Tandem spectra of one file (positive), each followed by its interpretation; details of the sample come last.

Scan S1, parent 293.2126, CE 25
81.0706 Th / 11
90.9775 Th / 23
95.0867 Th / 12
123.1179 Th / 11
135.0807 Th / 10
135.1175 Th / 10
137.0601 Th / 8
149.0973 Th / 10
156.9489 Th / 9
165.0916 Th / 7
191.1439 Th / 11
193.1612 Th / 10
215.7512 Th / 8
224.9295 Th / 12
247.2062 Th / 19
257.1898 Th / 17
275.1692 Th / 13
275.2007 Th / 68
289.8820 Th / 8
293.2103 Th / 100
Low-mass fragments fit 149.0973 C10H13O+, 135.1175 C10H15+, 123.1179 C9H15+, 95.0867 C7H11+, 81.0706 C6H9+. tR 5.4 min.

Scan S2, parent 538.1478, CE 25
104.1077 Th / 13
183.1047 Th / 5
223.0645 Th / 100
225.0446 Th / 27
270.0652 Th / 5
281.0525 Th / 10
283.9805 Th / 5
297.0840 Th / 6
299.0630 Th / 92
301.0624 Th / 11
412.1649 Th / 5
Likely siloxane background ion. (p = 0.95). tR 5.4 min.

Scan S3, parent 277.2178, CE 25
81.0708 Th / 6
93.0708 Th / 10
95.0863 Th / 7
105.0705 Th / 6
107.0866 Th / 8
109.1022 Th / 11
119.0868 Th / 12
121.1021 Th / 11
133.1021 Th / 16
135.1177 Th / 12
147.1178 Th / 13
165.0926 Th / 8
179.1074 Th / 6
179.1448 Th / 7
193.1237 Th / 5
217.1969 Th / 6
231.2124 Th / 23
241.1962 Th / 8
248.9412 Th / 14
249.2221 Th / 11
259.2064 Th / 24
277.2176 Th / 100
The ion is C18H29O2+. (p = 1.00). tR 5.4 min.
Fragment ions: 81.0708 = C6H9+; 93.0708 = C7H9+; 95.0863 = C7H11+; 105.0705 = C8H9+; 107.0866 = C8H11+; 109.1022 = C8H13+; 119.0868 = C9H11+; 121.1021 = C9H13+; 133.1021 = C10H13+; 135.1177 = C10H15+; 147.1178 = C11H15+; 165.0926 = C10H13O2+; 179.1074 = C11H15O2+; 179.1448 = C12H19O+; 193.1237 = C12H17O2+; 217.1969 = C16H25+; 231.2124 = C17H27+; 241.1962 = C18H25+; 277.2176 = precursor

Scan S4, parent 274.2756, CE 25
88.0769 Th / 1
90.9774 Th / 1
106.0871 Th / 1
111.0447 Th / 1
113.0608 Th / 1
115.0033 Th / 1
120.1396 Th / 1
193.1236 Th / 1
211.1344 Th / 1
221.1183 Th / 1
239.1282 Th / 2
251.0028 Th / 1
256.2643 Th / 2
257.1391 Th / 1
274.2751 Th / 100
Best ion formula, uncertain: C16H36NO2+. tR 5.4 min.

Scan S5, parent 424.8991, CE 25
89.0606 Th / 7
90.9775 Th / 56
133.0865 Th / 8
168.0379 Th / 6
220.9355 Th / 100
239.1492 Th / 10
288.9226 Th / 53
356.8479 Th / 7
Likely inorganic or metal-containing ion. This scan alone may not settle the call. (p = 0.78). tR 5.4 min.

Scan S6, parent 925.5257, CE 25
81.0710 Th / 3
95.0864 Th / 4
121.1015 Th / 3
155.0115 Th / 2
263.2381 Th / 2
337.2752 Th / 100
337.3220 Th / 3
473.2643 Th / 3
[M+H]+ of C45H82O15P2; probably DLCL 36:4, CCCCCC=CC=CCCCCCCCCC(=O)OCC(O)COP(=O)(O)OCC(O)COP(=O)(O)OCC(O)COC(=O)CCCCCCCCC=CC=CCCCCC or a near isomer. Class: Glycerophospholipids. (p = 0.73). tR 5.4 min.
Possible structures for C45H82O15P2 [M+H]+ (probability): DLCL 36:4, CCCCCC=CC=CCCCCCCCCC(=O)OCC(O)COP(=O)(O)OCC(O)COP(=O)(O)OCC(O)COC(=O)CCCCCCCCC=CC=CCCCCC, p=0.39; none of these, p=0.61
Fragment ions: 337.2752 = C21H37O3+

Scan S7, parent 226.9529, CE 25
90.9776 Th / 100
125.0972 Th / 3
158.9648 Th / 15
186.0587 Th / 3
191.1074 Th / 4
Probably not a sample metabolite as such: salt cluster ion, C3HO4F3Na3+. (p = 0.97). tR 5.4 min.

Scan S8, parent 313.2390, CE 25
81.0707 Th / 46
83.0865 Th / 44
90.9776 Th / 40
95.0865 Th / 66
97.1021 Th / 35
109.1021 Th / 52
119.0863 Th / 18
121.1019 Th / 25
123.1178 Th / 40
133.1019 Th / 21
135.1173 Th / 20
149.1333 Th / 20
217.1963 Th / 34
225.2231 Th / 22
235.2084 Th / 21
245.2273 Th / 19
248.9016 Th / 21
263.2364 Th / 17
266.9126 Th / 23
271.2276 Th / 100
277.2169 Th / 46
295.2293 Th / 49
The ion is C18H33O4+. (p = 0.98) The spectrum may be mixed. tR 5.4 min.
Fragment ions: 81.0707 = C6H9+; 83.0865 = C6H11+; 95.0865 = C7H11+; 97.1021 = C7H13+; 109.1021 = C8H13+; 119.0863 = C9H11+; 121.1019 = C9H13+; 123.1178 = C9H15+; 133.1019 = C10H13+; 135.1173 = C10H15+; 149.1333 = C11H17+; 217.1963 = C16H25+; 225.2231 = C15H29O+; 235.2084 = C16H27O+; 295.2293 = C18H31O3+

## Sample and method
Mass spectrometer: Thermo Q Exactive Plus Orbitrap
Run type: pooled QC
Method: positive mode, reversed phase C18
Run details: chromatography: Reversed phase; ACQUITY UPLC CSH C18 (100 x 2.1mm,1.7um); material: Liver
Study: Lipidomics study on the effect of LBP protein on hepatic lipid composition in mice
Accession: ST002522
